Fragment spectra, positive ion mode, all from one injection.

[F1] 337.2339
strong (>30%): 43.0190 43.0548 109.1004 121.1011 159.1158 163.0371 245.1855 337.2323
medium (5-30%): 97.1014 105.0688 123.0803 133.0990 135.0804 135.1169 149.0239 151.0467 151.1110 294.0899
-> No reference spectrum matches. No formula scored well. Fragments with one fitting formula: 135.1169 C10H15+, 135.0804 C9H11O+, 123.0803 C8H11O+, 121.1011 C9H13+, 97.1014 C7H13+.

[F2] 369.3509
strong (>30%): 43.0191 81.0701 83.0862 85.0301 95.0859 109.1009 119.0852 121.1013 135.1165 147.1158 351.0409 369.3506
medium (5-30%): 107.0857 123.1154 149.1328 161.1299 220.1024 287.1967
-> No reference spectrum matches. No formula scored well. Fragments with one fitting formula: 135.1165 C10H15+, 121.1013 C9H13+, 119.0852 C9H11+, 109.1009 C8H13+, 107.0857 C8H11+, 95.0859 C7H11+, 81.0701 C6H9+.

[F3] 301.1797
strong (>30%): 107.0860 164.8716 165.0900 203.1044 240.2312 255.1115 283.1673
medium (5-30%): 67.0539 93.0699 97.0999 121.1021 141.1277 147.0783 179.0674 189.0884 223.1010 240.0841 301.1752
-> Ion formula C19H25O3+; adduct and structure open. Some main peaks are unassigned, so the spectrum may be mixed.

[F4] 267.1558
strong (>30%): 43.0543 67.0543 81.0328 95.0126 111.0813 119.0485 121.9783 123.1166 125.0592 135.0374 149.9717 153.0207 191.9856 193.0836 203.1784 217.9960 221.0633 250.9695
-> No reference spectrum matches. No formula scored well. Fragments with one fitting formula: 123.1166 C9H15+, 67.0543 C5H7+, 43.0543 C3H7+.

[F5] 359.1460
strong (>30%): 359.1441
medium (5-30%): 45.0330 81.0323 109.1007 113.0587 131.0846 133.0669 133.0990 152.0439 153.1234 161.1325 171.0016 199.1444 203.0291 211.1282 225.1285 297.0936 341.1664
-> Ion formula probably C18H24NaO6+.

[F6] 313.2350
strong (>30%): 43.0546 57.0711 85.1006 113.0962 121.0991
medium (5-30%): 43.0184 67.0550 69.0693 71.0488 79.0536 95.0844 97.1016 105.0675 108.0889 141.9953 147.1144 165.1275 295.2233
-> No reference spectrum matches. No formula scored well. Mass differences fit H2O to 295.2233. Fragments with one fitting formula: 113.0962 C7H13O+, 79.0536 C6H7+, 71.0488 C4H7O+, 69.0693 C5H9+, 43.0546 C3H7+.

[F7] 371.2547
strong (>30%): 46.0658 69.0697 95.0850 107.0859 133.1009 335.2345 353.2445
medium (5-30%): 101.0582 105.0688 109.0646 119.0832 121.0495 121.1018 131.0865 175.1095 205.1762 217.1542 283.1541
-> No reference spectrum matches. No formula scored well. Mass differences fit H2O to 353.2445. Fragments with one fitting formula: 133.1009 C10H13+, 121.0495 C4H9O4+, 109.0646 C7H9O+, 95.0850 C7H11+, 69.0697 C5H9+.

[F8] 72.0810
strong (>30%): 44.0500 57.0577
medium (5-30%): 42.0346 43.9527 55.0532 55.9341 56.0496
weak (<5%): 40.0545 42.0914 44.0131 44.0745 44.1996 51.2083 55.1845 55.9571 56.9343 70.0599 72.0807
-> Ion formula probably C4H10N+. The call may need more than this one scan. Estimated probability 0.82.
Annotated peaks: m/z 72.0807 C4H10N+ precursor; m/z 56.0496 C3H6N+ (CH4 lost); m/z 55.0532 C4H7+ (NH3 lost); m/z 44.0500 C2H6N+ (C2H4 lost); m/z 42.0346 C2H4N+ (C2H6 lost)

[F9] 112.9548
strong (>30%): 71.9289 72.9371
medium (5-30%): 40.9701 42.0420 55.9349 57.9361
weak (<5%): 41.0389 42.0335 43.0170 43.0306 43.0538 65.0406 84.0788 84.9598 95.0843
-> Reads as inorganic or metal-containing ion. Estimated probability 0.80.

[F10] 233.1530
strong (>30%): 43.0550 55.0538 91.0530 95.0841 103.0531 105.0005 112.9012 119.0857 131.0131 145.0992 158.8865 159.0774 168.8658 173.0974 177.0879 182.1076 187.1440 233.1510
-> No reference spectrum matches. No formula scored well. Fragments with one fitting formula: 119.0857 C9H11+, 55.0538 C4H7+.

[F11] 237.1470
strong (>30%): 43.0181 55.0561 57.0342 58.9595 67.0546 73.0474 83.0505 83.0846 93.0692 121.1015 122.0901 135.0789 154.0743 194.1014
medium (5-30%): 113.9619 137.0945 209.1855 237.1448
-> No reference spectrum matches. No formula scored well. Fragments with one fitting formula: 121.1015 C9H13+, 67.0546 C5H7+, 43.0181 C2H3O+.

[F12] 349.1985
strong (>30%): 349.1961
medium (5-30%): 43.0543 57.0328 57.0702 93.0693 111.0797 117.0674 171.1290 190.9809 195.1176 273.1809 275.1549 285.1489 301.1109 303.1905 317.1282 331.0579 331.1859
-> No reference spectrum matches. No formula scored well. Fragments with one fitting formula: 93.0693 C7H9+, 57.0702 C4H9+, 43.0543 C3H7+.

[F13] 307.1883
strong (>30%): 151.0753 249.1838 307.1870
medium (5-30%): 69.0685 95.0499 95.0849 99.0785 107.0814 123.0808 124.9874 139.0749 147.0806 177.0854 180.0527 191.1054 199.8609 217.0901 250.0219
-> Ion formula probably C16H28NaO4+. The call may need more than this one scan. Estimated probability 0.68.
Annotated peaks: m/z 307.1870 C16H28NaO4+ precursor; m/z 249.1838 C16H25O2+ (H3NaO2 lost); m/z 151.0753 C9H11O2+ (C7H17NaO2 lost); m/z 147.0806 C10H11O+ (C6H17NaO3 lost); m/z 139.0749 C8H11O2+ (C8H17NaO2 lost); m/z 123.0808 C8H11O+ (C8H17NaO3 lost); m/z 95.0849 C7H11+; m/z 95.0499 C6H7O+

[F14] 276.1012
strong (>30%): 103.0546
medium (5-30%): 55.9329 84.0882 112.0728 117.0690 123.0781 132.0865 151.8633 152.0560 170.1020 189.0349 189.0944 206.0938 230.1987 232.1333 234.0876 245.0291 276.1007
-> [M+H-H2O]+ of C18H15NO3; best candidate, uncertain: oxaprozin, O=C(O)CCc1nc(-c2ccccc2)c(-c2ccccc2)o1. Likely class: Azoles. Estimated probability 0.61.
Annotated peaks: m/z 276.1007 C18H14NO2+ precursor; m/z 117.0690 C9H9+ (C9H5NO2 lost); m/z 103.0546 C8H7+ (C10H7NO2 lost)
Chance of each structure for C18H15NO3 [M+H-H2O]+: 61% oxaprozin, O=C(O)CCc1nc(-c2ccccc2)c(-c2ccccc2)o1; 39% none of these

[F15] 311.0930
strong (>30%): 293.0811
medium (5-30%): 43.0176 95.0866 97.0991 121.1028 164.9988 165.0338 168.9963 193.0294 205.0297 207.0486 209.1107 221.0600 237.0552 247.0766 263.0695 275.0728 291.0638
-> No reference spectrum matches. No formula scored well. Mass differences fit H2O to 293.0811, C6H10O4 to 165.0338. Fragments with one fitting formula: 43.0176 C2H3O+.

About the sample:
Sample origin: Homo sapiens
Mass spectrometer: 6545 Q-TOF LC/MS
Data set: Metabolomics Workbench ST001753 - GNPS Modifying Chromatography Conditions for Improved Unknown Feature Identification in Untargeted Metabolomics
Tags: GNPS
